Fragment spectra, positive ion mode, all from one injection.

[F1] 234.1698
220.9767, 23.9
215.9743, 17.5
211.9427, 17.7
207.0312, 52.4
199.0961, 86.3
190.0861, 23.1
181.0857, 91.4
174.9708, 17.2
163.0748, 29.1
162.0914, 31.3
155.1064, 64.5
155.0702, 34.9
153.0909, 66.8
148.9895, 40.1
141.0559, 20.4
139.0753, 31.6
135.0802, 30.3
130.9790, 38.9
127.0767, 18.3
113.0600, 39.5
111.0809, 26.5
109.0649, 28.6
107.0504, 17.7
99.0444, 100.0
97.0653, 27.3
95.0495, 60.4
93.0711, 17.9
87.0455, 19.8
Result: Ion C11H24NO4+, likely [M+NH4]+ of C11H20O4; structure open. RT = 0.6 min

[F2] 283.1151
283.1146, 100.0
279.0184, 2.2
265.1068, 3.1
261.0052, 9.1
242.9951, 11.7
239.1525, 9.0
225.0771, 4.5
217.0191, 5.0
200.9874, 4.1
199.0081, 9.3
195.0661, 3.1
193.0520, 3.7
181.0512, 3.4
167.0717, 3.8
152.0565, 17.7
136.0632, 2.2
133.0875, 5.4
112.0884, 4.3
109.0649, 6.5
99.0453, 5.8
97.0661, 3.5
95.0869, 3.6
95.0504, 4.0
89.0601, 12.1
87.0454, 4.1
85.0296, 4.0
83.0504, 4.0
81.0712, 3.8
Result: Ion formula probably C12H20NaO6+. This spectrum alone may not be enough to confirm it. RT = 0.6 min

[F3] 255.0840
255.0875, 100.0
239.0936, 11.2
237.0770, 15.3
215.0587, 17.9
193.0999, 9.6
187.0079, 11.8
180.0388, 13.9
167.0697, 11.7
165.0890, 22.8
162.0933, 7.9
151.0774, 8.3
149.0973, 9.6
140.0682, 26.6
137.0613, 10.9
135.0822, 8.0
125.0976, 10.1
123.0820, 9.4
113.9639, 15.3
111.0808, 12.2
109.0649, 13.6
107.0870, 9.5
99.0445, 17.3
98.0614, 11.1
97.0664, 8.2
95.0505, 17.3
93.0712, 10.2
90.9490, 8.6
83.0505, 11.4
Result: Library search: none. No confident formula. By mass alone: 111.0808 C7H11O+, 109.0649 C7H9O+, 99.0445 C5H7O2+. RT = 0.6 min

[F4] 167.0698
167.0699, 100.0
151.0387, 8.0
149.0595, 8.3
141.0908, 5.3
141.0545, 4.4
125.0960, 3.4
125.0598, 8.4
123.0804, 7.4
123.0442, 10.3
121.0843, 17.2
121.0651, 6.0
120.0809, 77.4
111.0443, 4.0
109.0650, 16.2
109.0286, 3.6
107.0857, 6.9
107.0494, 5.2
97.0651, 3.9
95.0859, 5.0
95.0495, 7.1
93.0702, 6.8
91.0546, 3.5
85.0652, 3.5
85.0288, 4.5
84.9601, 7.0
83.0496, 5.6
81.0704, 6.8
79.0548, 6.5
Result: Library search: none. No confident formula. Precursor loses H2O to 149.0595, C2H2O to 125.0598. By mass alone: 141.0545 C7H9O3+, 125.0598 C7H9O2+, 123.0442 C7H7O2+, 121.0651 C8H9O+, 111.0443 C6H7O2+, 109.0650 C7H9O+, 107.0857 C8H11+, 107.0494 C7H7O+, 97.0651 C6H9O+, 95.0859 C7H11+, 95.0495 C6H7O+, 93.0702 C7H9+, 85.0288 C4H5O2+, 83.0496 C5H7O+, 81.0704 C6H9+, 79.0548 C6H7+. RT = 0.6 min

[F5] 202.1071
202.1072, 7.4 <C9H16NO4+ precursor>
185.0806, 9.3 <C9H13O4+ (NH3 lost)>
184.0963, 18.7 <C9H14NO3+ (H2O lost)>
169.0858, 6.4
167.0701, 13.4 <C9H11O3+ (H2O + NH3 lost)>
166.0856, 9.0 <C9H12NO2+ (2 H2O lost)>
157.1433, 10.6
156.1381, 100.0
155.1063, 7.7
141.0909, 10.5 <C8H13O2+ (CH3NO2 lost)>
139.0752, 10.7 <C8H11O2+ (CH5NO2 lost)>
132.1018, 41.3 <C6H14NO2+ (C3H2O2 lost)>
127.0753, 9.4 <C7H11O2+ (C2H5NO2 lost)>
125.0597, 11.3 <C7H9O2+ (C2H7NO2 lost)>
123.0806, 6.8
121.0649, 7.7 <C8H9O+ (CH7NO3 lost)>
109.0650, 16.3 <C7H9O+ (C2H7NO3 lost)>
104.0709, 16.5 <C4H10NO2+ (C5H6O2 lost)>
99.0444, 78.1 <C5H7O2+>
98.0605, 7.2 <C5H8NO+>
97.0652, 10.1 <C6H9O+>
95.0859, 6.4 <C7H11+>
95.0495, 7.2 <C6H7O+>
88.0761, 10.1 <C4H10NO+>
87.0446, 7.8 <C4H7O2+>
86.0969, 26.6 <C5H12N+>
86.0605, 56.6 <C4H8NO+>
81.0704, 7.2 <C6H9+>
Result: The ion is C9H16NO4+. Possibly formed in the source. RT = 0.7 min

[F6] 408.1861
303.0912, 2.3
229.1069, 9.7 <C11H17O5+>
212.1025, 2.3
211.0963, 16.7 <C11H15O4+>
193.0864, 4.6 <C11H13O3+>
181.0880, 2.6
168.0734, 12.1
167.0700, 100.0 <C9H11O3+>
145.0505, 1.1
140.0696, 1.1
139.0405, 2.1
137.0610, 1.1
97.0294, 1.8
85.0289, 3.8
Result: Tentatively COc1cc(CC(O)CO)cc(OC)c1OC1OC(CO)C(O)C(O)C1O or a related isomer (C17H26O10, [M+NH4]+). RT = 0.7 min.
Structure candidates for C17H26O10 [M+NH4]+, most likely first: COc1cc(CC(O)CO)cc(OC)c1OC1OC(CO)C(O)C(O)C1O: 0.53 | Todatriol glucoside, COc1cc(CC(O)COC2OC(CO)C(O)C(O)C2O)cc(O)c1OC: 0.10 | COc1cc(CC(O)COC2OC(CO)C(O)C(O)C2O)cc(OC)c1O: 0.06 | none of these: 0.31

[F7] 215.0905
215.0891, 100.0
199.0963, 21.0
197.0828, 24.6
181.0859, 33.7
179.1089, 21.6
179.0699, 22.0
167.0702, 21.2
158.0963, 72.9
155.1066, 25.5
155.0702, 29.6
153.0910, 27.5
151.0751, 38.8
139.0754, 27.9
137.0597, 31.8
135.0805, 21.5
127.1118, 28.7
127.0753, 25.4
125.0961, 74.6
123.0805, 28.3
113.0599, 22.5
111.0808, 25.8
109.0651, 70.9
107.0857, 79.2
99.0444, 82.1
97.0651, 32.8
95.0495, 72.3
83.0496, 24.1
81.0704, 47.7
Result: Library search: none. No confident formula. Precursor loses 2 H2O to 179.0699, C2H4O2 to 155.0702, CH2O2 + H2O to 151.0751, C5H8O4 to 83.0496. By mass alone: 155.1066 C9H15O2+, 155.0702 C8H11O3+, 127.1118 C8H15O+, 127.0753 C7H11O2+, 113.0599 C6H9O2+, 111.0808 C7H11O+, 109.0651 C7H9O+, 107.0857 C8H11+, 99.0444 C5H7O2+, 97.0651 C6H9O+, 95.0495 C6H7O+, 83.0496 C5H7O+, 81.0704 C6H9+. RT = 0.7 min

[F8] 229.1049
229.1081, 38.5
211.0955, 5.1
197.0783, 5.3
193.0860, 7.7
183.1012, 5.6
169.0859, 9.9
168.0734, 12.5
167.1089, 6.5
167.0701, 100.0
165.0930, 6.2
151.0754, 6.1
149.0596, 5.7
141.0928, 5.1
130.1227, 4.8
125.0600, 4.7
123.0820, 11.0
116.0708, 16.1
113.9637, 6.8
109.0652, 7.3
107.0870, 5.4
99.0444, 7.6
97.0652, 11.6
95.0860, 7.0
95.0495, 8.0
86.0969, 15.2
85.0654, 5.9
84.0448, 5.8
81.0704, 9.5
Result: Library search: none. No confident formula. By mass alone: 86.0969 C5H12N+, 85.0654 C5H9O+, 84.0448 C4H6NO+. RT = 0.7 min

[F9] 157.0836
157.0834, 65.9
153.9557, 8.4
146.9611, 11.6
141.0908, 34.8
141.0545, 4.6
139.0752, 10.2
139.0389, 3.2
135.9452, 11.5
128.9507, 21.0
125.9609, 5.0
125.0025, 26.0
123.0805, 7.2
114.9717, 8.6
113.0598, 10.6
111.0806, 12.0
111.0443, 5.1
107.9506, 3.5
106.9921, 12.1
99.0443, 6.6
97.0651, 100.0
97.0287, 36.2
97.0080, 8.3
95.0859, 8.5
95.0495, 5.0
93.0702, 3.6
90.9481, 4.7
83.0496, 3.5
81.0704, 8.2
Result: Ion formula probably C6H14NaO3+. This spectrum alone may not be enough to confirm it. RT = 0.7 min

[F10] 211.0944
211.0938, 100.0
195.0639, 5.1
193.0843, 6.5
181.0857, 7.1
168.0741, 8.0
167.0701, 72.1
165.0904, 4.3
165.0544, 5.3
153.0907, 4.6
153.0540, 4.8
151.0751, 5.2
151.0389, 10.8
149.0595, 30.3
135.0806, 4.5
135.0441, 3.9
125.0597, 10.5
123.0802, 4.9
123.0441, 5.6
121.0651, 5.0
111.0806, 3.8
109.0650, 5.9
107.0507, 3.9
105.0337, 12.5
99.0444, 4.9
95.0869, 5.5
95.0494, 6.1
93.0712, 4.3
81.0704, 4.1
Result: Ion formula probably C9H16NaO4+. This spectrum alone may not be enough to confirm it. RT = 0.7 min

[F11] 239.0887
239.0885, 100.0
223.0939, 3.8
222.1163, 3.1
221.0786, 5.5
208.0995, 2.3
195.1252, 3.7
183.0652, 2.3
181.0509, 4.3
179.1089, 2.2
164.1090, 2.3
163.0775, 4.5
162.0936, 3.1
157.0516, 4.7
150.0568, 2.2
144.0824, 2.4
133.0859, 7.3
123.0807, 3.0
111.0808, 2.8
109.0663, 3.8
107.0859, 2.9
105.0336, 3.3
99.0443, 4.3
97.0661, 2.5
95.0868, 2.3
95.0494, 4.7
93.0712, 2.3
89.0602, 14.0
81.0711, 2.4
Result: The ion is C10H16NaO5+. A better scan would help confirm this. RT = 0.8 min

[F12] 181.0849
181.0846, 71.4 <C10H13O3+ precursor>
165.0905, 15.8
164.0726, 28.7
163.0751, 45.4 <C10H11O2+ (H2O lost)>
159.9690, 30.3
141.9585, 19.7
139.0752, 27.0 <C8H11O2+ (C2H2O lost)>
137.0961, 10.4 <C9H13O+ (CO2 lost)>
137.0597, 19.4 <C8H9O2+ (C2H4O lost)>
136.0754, 47.4
135.0804, 51.4
131.9742, 47.7
125.0612, 10.7
123.0806, 16.1
123.0440, 40.3 <C7H7O2+ (C3H6O lost)>
121.0649, 24.2 <C8H9O+ (C2H4O2 lost)>
113.9639, 100.0
111.0806, 12.8 <C7H11O+ (C3H2O2 lost)>
111.0443, 11.7 <C6H7O2+ (C4H6O lost)>
109.0650, 15.8 <C7H9O+ (C3H4O2 lost)>
107.0858, 13.0 <C8H11+ (C2H2O3 lost)>
99.0444, 56.9 <C5H7O2+ (C5H6O lost)>
97.0652, 16.6 <C6H9O+ (C4H4O2 lost)>
95.0859, 11.7 <C7H11+ (C3H2O3 lost)>
95.0495, 46.8 <C6H7O+ (C4H6O2 lost)>
93.0703, 20.3 <C7H9+ (C3H4O3 lost)>
85.0289, 9.0 <C4H5O2+ (C6H8O lost)>
81.0703, 9.7 <C6H9+>
Result: Ion formula probably C10H13O3+. A better scan would help confirm this. RT = 0.8 min

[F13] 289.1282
289.1286, 99.7 <C14H17N4O3+ precursor>
272.1068, 4.7
267.9952, 4.7
259.0639, 4.6
244.1121, 6.2
231.0875, 9.1 <C11H11N4O2+ (C3H6O lost)>
230.0807, 60.2 <C13H12NO3+ (CH5N3 lost)>
212.0703, 13.5 <C13H10NO2+ (CH7N3O lost)>
207.0654, 7.5
198.0871, 13.7 <C8H12N3O3+ (C6H5N lost)>
176.1180, 31.1 <C10H14N3+>
174.1053, 5.2
165.0545, 12.6 <C9H9O3+>
163.0410, 9.5
161.0620, 5.8
159.0786, 8.2
151.0408, 16.8
147.0439, 15.1 <C9H7O2+>
139.0388, 100.0 <C7H7O3+>
135.0440, 43.6 <C8H7O2+>
132.1035, 5.0
131.0831, 9.6
127.0391, 10.2 <C6H7O3+>
123.0441, 64.6 <C7H7O2+>
111.0442, 12.0 <C6H7O2+>
95.0617, 4.9
95.0506, 5.1
86.0971, 7.3 <C5H12N+>
Result: Ion C14H17N4O3+, likely [M+H]+ of C14H16N4O3; structure open. RT = 0.8 min

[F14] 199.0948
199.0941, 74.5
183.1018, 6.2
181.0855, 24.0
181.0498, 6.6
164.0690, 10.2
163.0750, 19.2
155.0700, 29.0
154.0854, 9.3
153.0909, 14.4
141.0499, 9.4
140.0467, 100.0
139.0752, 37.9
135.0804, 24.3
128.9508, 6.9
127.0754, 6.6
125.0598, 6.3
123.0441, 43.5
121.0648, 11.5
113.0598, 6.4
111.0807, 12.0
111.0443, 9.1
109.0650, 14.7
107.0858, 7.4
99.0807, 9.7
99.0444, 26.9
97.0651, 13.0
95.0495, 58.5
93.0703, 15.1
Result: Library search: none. No confident formula. Precursor loses H2O to 181.0855, 2 H2O to 163.0750. By mass alone: 155.0700 C8H11O3+, 127.0754 C7H11O2+, 125.0598 C7H9O2+, 123.0441 C7H7O2+, 121.0648 C8H9O+, 113.0598 C6H9O2+, 111.0807 C7H11O+, 111.0443 C6H7O2+, 109.0650 C7H9O+, 107.0858 C8H11+, 99.0807 C6H11O+. RT = 0.8 min

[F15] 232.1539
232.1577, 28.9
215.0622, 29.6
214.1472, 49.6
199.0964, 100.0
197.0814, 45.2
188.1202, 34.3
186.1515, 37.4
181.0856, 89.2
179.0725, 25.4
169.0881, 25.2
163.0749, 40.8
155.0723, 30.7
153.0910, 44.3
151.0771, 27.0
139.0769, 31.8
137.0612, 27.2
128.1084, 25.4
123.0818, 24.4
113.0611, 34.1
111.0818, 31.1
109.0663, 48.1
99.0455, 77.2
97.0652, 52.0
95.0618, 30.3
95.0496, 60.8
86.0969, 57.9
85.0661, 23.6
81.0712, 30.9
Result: The ion is C11H22NO4+. A better scan would help confirm this. RT = 0.8 min

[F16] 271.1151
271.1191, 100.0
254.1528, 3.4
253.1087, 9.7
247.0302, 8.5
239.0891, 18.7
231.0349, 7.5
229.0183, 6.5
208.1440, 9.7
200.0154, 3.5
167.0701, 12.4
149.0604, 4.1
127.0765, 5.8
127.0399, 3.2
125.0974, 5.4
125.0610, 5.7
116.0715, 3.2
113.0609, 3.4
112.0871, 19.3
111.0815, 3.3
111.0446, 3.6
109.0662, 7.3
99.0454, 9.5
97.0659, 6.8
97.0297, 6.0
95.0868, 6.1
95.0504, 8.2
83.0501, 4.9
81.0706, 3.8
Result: Reads as inorganic or metal-containing ion. A better scan would help confirm this. RT = 0.8 min

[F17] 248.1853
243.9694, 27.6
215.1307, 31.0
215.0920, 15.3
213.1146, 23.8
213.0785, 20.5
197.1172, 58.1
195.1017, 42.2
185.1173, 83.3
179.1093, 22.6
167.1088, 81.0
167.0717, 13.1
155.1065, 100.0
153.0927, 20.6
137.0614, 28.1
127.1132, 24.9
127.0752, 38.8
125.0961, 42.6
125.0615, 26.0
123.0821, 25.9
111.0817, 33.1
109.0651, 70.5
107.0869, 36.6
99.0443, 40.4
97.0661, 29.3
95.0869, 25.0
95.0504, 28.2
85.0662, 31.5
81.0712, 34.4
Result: Ion C12H26NO4+, likely [M+NH4]+ of C12H22O4; structure open. RT = 0.8 min

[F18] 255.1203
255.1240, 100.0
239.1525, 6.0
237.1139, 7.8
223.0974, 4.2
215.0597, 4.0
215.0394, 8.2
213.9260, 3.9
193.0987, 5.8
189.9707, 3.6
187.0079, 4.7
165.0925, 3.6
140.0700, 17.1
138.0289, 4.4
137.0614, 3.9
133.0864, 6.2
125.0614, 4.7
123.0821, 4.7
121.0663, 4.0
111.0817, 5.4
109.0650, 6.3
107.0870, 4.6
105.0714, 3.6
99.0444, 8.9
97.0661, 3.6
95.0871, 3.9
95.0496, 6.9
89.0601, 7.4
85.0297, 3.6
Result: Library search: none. No confident formula. By mass alone: 99.0444 C5H7O2+, 89.0601 C4H9O2+. RT = 0.9 min

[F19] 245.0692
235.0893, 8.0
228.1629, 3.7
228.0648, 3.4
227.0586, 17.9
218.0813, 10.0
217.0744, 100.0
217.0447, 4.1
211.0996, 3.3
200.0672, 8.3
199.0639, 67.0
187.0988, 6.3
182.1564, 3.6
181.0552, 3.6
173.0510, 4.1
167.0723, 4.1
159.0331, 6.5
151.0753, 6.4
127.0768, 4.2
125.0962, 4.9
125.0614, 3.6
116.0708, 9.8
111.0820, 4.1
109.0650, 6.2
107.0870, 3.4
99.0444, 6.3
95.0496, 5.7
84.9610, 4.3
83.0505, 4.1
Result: Reads as metal adduct ion. A better scan would help confirm this. RT = 0.9 min

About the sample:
Source given for the study: drinking fountain
Acquired on: Q Exactive
Preparation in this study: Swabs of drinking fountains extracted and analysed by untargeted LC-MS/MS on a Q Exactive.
Material: drinking fountain swab
Setting: public drinking fountain
Data set: Wide MS Course Human Habitat Group 5
Keywords: Metabolomics, Meta-metabolimcs
Accession: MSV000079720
